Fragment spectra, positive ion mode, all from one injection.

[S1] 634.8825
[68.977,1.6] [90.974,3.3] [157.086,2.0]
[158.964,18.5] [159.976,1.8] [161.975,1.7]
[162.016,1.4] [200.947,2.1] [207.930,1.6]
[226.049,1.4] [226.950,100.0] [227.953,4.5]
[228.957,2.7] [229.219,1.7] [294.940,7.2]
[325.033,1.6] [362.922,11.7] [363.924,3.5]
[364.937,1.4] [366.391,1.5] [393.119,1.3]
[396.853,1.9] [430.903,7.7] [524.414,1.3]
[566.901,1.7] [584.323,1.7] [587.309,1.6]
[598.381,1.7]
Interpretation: Likely inorganic or metal-containing ion. (p = 0.80). Retention 12.4 min.

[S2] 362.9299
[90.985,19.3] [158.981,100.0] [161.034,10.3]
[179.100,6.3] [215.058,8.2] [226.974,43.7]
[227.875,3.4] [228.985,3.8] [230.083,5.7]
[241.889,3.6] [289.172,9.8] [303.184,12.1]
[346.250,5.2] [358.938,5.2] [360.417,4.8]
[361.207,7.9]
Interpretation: Likely inorganic or metal-containing ion. A better scan would help confirm this. (p = 0.75). Retention 11.4 min.

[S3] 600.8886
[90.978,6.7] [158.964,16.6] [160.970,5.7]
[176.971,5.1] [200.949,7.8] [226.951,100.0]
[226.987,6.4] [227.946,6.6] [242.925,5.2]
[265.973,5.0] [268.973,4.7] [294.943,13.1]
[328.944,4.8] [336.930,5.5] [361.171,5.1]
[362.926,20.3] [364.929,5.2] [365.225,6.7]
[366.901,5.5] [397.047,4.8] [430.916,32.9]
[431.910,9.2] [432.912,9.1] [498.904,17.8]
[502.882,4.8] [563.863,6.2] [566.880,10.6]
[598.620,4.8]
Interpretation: Likely inorganic or metal-containing ion. A better scan would help confirm this. (p = 0.76). Retention 12.5 min.

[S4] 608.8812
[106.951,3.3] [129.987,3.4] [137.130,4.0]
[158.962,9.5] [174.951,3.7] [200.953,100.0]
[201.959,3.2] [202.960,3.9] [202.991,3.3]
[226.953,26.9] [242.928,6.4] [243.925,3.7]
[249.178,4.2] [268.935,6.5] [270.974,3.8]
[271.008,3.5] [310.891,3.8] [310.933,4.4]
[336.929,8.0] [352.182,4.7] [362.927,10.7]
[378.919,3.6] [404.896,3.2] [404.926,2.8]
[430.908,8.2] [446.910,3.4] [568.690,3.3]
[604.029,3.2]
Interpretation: Likely inorganic or metal-containing ion. A better scan would help confirm this. (p = 0.75). Retention 13.2 min.

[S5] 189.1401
[119.074,15.0] [132.081,12.4](C9H10N+ (C3H7N lost)) [134.097,100.0](C9H12N+ (C3H5N lost))
[135.100,15.3] [145.077,26.7](C9H9N2+ (C3H8 lost)) [146.098,11.9]
[147.096,12.7] [149.119,12.7] [151.105,12.9]
[159.093,9.2](C10H11N2+ (C2H6 lost)) [159.110,11.9] [160.096,10.0]
[160.113,13.7](C11H14N+ (CH3N lost)) [161.102,8.2] [172.108,15.8]
[174.124,5.8] [175.121,16.9](C11H15N2+ (CH2 lost))
Interpretation: Best ion formula, uncertain: C12H17N2+. (p = 0.79). Retention 12.9 min.
Candidates for C12H16N2 [M+H]+, with the chance of each: Ipidacrine, Nc1c2c(nc3c1CCC3)CCCC2: 34%; Cc1ccc(C)c2c1N1CCN2CC1: 3%; not listed: 63%

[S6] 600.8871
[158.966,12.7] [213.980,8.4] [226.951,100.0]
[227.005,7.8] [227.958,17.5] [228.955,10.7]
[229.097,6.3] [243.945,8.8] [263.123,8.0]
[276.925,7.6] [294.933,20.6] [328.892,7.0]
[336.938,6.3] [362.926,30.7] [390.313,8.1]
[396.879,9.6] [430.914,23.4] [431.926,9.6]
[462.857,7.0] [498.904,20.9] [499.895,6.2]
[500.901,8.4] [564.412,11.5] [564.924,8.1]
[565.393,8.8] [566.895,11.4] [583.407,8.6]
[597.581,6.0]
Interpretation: Likely inorganic or metal-containing ion. A better scan would help confirm this. (p = 0.77). Retention 12.0 min.

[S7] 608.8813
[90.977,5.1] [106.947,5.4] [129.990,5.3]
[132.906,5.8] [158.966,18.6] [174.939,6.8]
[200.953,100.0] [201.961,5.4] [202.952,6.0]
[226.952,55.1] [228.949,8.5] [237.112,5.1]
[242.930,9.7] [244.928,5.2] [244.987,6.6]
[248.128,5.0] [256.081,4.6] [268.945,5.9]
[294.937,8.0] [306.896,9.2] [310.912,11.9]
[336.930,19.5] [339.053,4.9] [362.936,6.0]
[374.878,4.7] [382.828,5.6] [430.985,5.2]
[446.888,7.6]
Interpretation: Likely inorganic or metal-containing ion. A better scan would help confirm this. (p = 0.75). Retention 13.2 min.

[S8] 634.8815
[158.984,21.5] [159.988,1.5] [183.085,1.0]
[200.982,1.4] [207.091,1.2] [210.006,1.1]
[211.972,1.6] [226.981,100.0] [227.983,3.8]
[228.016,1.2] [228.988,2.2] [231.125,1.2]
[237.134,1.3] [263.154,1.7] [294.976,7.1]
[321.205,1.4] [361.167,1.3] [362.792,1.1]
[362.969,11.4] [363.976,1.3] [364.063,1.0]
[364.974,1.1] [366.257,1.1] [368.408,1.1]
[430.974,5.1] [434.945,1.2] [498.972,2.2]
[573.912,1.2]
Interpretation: Likely inorganic or metal-containing ion. A better scan would help confirm this. (p = 0.78). Retention 12.5 min.

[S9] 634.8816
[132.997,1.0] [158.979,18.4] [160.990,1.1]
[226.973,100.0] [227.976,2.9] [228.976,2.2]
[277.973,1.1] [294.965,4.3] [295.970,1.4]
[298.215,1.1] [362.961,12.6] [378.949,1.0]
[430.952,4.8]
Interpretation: Likely inorganic or metal-containing ion. (p = 0.80). Retention 13.0 min.

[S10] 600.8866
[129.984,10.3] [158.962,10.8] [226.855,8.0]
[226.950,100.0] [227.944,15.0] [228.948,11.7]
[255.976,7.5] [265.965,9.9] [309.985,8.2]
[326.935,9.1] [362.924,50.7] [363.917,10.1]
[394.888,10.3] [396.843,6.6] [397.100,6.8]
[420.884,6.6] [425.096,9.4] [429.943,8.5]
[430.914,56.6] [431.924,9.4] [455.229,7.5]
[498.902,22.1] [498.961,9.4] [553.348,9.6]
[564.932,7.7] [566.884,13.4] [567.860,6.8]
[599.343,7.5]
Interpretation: Likely inorganic or metal-containing ion. A better scan would help confirm this. (p = 0.70). Retention 11.8 min.

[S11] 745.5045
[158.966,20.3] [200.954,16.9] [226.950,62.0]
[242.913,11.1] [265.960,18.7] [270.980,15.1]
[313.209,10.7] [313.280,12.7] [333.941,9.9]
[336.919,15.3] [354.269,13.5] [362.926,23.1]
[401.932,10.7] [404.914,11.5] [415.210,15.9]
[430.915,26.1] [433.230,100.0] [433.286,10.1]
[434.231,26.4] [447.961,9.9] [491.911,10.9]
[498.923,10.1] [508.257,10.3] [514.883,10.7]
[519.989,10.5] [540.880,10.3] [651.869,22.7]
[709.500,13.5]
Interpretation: Best ion formula, uncertain: C38H75NaO10P+. A better scan would help confirm this. Retention 12.4 min.

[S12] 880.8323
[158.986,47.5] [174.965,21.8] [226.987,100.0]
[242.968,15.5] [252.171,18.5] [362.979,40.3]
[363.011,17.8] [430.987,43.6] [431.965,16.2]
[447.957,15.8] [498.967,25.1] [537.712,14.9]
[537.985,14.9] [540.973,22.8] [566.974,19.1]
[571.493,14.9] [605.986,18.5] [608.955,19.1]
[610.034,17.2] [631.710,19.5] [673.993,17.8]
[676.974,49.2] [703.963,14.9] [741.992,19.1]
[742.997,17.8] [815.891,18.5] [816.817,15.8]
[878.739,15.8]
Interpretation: Best ion formula, uncertain: C55H110NO6+. Much of the strong signal is not assigned to this ion. Retention 12.9 min.

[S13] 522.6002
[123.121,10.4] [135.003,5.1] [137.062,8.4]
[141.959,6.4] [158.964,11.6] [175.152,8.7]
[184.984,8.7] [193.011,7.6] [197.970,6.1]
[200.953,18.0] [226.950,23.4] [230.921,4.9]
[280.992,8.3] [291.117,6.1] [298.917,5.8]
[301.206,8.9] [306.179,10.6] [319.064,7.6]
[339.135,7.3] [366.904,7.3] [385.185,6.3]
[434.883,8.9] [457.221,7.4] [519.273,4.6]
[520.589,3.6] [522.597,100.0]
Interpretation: Best ion formula, uncertain: C36H76N+. A better scan would help confirm this. Retention 11.7 min.

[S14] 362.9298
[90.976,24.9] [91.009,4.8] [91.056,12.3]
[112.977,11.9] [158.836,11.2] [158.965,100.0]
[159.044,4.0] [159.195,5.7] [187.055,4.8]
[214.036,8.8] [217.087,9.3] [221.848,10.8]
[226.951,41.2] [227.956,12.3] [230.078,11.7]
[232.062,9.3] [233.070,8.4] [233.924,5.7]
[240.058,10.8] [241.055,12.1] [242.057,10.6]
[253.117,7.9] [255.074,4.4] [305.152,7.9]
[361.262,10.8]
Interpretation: Likely inorganic or metal-containing ion. A better scan would help confirm this. (p = 0.74). Retention 12.5 min.

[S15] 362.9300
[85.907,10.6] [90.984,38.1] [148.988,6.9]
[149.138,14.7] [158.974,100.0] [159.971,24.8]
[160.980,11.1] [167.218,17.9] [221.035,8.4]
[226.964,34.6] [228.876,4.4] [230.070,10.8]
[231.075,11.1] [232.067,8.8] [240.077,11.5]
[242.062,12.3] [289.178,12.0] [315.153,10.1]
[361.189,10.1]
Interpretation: Likely inorganic or metal-containing ion. A better scan would help confirm this. (p = 0.77). Retention 12.5 min.

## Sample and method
Study organism: Scleractinia
Mass spectrometer: maXis
Preparation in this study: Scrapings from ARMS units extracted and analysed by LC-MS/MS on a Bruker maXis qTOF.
Sample: method: maXis qTOF LC-MS; material: ARMS unit scrapings; setting: coral reef with pH gradient, Papua New Guinea
Project: Papua New Guinea pH gradient ARMS
